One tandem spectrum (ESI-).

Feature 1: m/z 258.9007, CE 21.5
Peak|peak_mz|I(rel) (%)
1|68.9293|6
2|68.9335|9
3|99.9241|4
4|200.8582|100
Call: Likely inorganic or metal-containing ion. This scan alone may not settle the call. Retention time: 19.1 min.

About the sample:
Organism or sample type: Solanum lycopersicum
Mass spectrometer: Thermo Q Exactive Plus Orbitrap
Preparation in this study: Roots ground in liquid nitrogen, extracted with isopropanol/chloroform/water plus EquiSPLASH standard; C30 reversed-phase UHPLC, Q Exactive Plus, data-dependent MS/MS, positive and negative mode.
Material: roots
Extract: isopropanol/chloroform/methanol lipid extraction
Method: C30 reversed phase, negative mode
Strain: Moneymaker
Treatment: control (no waterlogging)
Study: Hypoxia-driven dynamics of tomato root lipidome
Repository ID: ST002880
